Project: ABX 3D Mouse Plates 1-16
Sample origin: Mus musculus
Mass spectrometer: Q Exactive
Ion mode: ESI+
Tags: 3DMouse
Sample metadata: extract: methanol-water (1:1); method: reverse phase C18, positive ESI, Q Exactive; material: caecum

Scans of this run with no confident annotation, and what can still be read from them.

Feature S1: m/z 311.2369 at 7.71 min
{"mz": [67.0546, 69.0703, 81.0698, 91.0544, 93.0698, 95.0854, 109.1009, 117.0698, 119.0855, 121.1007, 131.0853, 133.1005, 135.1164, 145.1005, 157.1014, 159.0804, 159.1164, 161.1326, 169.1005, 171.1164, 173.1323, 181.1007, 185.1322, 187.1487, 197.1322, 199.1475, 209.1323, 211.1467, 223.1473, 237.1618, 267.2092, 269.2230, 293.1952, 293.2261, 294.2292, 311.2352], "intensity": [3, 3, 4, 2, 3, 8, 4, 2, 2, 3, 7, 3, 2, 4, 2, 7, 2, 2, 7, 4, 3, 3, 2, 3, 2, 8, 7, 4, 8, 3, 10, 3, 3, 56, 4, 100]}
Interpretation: Neutral losses: H2O to 293.2261. Candidate ion formulas, none certain: C22H31O+ 0.96. If C22H31O+: fragments: 293.2261 C22H29+, 209.1323 C16H17+, 199.1475 C15H19+, 197.1322 C15H17+, 187.1487 C14H19+, 181.1007 C14H13+, 173.1323 C13H17+, 171.1164 C13H15+, 169.1005 C13H13+, 159.1164 C12H15+, 159.0804 C11H11O+, 157.1014 C12H13+, 145.1005 C11H13+, 133.1005 C10H13+, 131.0853 C10H11+, 121.1007 C9H13+, 119.0855 C9H11+, 117.0698 C9H9+, 109.1009 C8H13+, 95.0854 C7H11+, 93.0698 C7H9+, 81.0698 C6H9+, 69.0703 C5H9+, 67.0546 C5H7+.

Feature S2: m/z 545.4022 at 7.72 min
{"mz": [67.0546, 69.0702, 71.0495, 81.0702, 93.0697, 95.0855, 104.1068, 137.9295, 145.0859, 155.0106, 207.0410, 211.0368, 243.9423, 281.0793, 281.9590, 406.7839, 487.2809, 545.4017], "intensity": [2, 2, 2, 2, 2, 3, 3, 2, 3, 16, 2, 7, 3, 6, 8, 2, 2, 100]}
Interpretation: Composition C28H58NaO8+; not identified further. Another ion of the same compound would help confirm this.

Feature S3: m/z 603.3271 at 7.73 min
{"mz": [81.0699, 83.0858, 93.0700, 106.0168, 109.1014, 119.0858, 120.9663, 145.0862, 247.0345, 265.0449, 265.0730, 339.2907, 459.2528], "intensity": [6, 4, 4, 3, 3, 4, 19, 25, 12, 100, 4, 11, 5], "ion": ["C6H9+", "C6H11+", "", "", "", "", "", "C7H13O3+", "C7H13NaO6P+", "C7H15NaO7P+", "", "C21H39O3+", "C23H40O7P+"]}
Interpretation: Best ion formula, uncertain: C28H53NaO10P+.

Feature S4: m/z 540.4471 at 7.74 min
{"mz": [89.0598, 133.0860, 177.1123, 239.1488, 327.2014], "intensity": [100, 71, 13, 5, 22], "ion": ["", "", "", "C10H23O6+", "C14H31O8+"]}
Interpretation: Tentatively CCCCCCCCCCCCCCOCCOCCOCCOCCOCCOCCOCCO or a related isomer (C28H58O8, [M+NH4]+). Class: Organooxygen compounds. Confidence 0.61.
Possible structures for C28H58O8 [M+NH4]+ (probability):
  CCCCCCCCCCCCCCOCCOCCOCCOCCOCCOCCOCCO, p=61%
  none of these, p=39%

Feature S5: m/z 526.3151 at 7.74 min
{"mz": [57.0704, 71.0859, 81.0701, 83.0858, 85.1015, 86.0967, 88.0394, 95.0856, 98.9847, 104.1071, 105.1108, 106.0497, 124.9995, 131.0706, 155.0105, 184.0737, 185.0785, 341.3051, 342.3093, 374.2177], "intensity": [13, 11, 9, 7, 10, 9, 72, 13, 8, 32, 8, 27, 8, 15, 39, 46, 8, 100, 13, 7], "ion": ["C4H9+", "C5H11+", "C6H9+", "C6H11+", "C6H13+", "C5H12N+", "C3H6NO2+", "C7H11+", "H4O4P+", "C5H14NO+", "", "C3H8NO3+", "C2H6O4P+", "C6H11O3+", "C3H8O5P+", "C5H15NO4P+", "", "C21H41O3+", "", ""]}
Interpretation: A weak lead: LPS 18:0, C24H48NO9P, [M+H]+. Confidence 0.91.

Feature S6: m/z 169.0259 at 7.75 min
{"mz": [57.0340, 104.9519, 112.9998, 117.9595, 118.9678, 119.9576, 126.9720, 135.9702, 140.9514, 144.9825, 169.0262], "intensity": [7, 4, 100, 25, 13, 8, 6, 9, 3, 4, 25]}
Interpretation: Small ions: 57.0340 C3H5O+. Candidate ion formulas, none certain: C4H10O5P+ 0.25.

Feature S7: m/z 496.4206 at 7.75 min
{"mz": [71.0859, 86.0964, 89.0598, 98.9844, 104.1070, 133.0860, 155.0107, 177.1124, 184.0734, 283.1749], "intensity": [4, 6, 100, 6, 21, 57, 9, 16, 27, 43], "ion": ["", "", "", "", "", "", "", "", "", "C12H27O7+"]}
Interpretation: Best ion formula, uncertain: C26H58NO7+. This scan alone may not settle the call. Confidence 0.90.

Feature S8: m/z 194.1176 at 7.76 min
{"mz": [58.0656, 71.9404, 111.9685, 112.9667, 129.9789, 130.9774, 135.0441, 148.9770, 194.1176], "intensity": [20, 3, 9, 8, 6, 3, 70, 5, 100], "ion": ["C3H8N+", "", "", "", "", "", "C8H7O2+ loss of C3H9N", "", "C11H16NO2+ (precursor)"]}
Interpretation: C11H16NO2+; most likely C11H16NO2 as [M]+. No structure assigned. Confidence 0.73.
Possible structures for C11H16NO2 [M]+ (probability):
  (4-carboxyphenyl)methyl-trimethylazanium, C[N+](C)(C)Cc1ccc(C(=O)O)cc1, p=39%
  none of these, p=61%

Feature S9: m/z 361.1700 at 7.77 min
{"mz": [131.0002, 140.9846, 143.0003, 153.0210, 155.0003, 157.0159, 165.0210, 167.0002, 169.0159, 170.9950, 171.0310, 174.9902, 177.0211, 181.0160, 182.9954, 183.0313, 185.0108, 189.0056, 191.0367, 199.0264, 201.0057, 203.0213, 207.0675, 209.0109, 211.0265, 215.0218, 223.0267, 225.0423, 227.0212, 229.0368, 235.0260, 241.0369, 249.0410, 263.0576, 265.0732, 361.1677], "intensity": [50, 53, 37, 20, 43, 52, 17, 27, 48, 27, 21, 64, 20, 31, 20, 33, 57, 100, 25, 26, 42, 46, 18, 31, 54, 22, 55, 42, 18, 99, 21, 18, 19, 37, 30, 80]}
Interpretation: Probably not a sample metabolite as such: nickel adduct ion, NiC17H35O2S+. Confidence 0.69.

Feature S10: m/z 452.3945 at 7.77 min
{"mz": [62.9822, 89.0598, 124.9377, 133.0860, 156.9639, 165.0918, 177.1125, 239.1490, 421.2078], "intensity": [11, 100, 6, 57, 9, 14, 8, 55, 14], "ion": ["", "", "", "", "", "C10H13O2+", "", "C10H23O6+", ""]}
Interpretation: C24H54NO6+; most likely C24H50O6 as [M+NH4]+. No structure assigned. Confidence 0.77.
Possible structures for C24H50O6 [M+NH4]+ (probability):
  CCCCCCCCCCCCCCOCCOCCOCCOCCOCCO, p=47%
  none of these, p=53%

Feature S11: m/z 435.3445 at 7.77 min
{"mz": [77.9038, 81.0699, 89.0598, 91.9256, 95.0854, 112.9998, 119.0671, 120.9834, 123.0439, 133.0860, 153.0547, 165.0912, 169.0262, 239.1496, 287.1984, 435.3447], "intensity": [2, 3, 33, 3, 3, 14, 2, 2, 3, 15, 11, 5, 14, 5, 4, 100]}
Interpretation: Small ions: 153.0547 C8H9O3+, 133.0860 C6H13O3+, 95.0854 C7H11+, 89.0598 C4H9O2+, 81.0699 C6H9+.

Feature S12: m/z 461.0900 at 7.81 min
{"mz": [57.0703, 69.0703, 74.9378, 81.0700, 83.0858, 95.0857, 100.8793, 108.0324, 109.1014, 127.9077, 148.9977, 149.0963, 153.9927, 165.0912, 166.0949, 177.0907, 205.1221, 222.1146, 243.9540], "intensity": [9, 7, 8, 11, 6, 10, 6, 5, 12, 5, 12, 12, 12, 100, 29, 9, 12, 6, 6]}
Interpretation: Small ions: 149.0963 C10H13O+, 109.1014 C8H13+, 95.0857 C7H11+, 83.0858 C6H11+, 81.0700 C6H9+, 69.0703 C5H9+, 57.0703 C4H9+.

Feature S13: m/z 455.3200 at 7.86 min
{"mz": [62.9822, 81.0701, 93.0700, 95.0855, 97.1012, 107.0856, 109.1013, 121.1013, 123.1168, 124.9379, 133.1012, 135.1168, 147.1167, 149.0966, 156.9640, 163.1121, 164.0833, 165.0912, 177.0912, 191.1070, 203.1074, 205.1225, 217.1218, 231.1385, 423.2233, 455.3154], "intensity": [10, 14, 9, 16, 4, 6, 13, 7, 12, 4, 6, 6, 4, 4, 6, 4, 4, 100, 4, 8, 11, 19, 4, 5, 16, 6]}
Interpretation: Small ions: 135.1168 C10H15+, 133.1012 C10H13+, 123.1168 C9H15+, 121.1013 C9H13+, 109.1013 C8H13+, 107.0856 C8H11+, 95.0855 C7H11+, 93.0700 C7H9+, 81.0701 C6H9+.

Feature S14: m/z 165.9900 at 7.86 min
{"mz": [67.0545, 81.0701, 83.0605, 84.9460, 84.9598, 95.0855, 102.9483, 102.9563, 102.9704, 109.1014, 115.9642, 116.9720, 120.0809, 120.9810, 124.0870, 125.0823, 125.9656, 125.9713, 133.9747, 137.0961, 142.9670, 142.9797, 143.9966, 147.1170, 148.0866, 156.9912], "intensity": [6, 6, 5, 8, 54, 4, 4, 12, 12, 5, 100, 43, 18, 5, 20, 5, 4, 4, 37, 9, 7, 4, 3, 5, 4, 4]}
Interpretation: Reads as inorganic or metal-containing ion. Confidence 0.80.

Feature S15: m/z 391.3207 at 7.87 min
{"mz": [55.0547, 55.0818, 56.0549, 57.0340, 57.0705, 67.0544, 69.0702, 71.0858, 81.0700, 83.0854, 83.8910, 85.0650, 85.1012, 89.0598, 95.0856, 97.1013, 109.1014, 111.0440, 123.0443, 123.1170, 124.0516, 131.9214, 149.0238, 163.0757, 195.1227, 371.2630, 391.3210], "intensity": [4, 2, 2, 13, 6, 4, 12, 3, 3, 4, 2, 3, 2, 12, 13, 8, 7, 10, 25, 3, 4, 2, 3, 2, 3, 4, 100], "ion": ["C4H7+", "", "", "C3H5O+", "C4H9+", "C5H7+", "C5H9+", "C5H11+", "C6H9+", "C6H11+", "", "C5H9O+", "C6H13+", "", "C7H11+", "C7H13+", "C8H13+", "C6H7O2+", "C7H7O2+", "C9H15+", "C7H8O2+•", "", "", "C10H11O2+", "", "", "C25H43O3+ (precursor)"]}
Interpretation: C25H43O3+; most likely C25H42O3 as [M+H]+. No structure assigned. Confidence 0.76.
Possible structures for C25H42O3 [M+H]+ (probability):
  CCC(=O)CCCCCCCCCCCCCCCCc1cc(O)cc(O)c1 (in silico), p=15%
  1-(3,5-dihydroxyphenyl)nonadecan-1-one, CCCCCCCCCCCCCCCCCCC(=O)c1cc(O)cc(O)c1, p=6%
  none of these, p=79%

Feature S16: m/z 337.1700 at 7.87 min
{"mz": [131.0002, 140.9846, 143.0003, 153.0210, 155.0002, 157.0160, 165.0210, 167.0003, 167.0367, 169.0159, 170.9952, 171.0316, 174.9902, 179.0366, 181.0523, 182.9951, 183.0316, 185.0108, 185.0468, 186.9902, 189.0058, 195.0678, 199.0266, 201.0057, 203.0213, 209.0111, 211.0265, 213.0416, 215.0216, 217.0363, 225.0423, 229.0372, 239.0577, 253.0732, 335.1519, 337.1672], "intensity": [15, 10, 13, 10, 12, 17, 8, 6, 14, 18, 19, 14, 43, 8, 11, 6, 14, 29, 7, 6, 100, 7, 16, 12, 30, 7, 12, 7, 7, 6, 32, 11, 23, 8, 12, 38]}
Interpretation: Probably not a sample metabolite as such: nickel adduct ion, NiC15H35O2S+. Confidence 0.66.
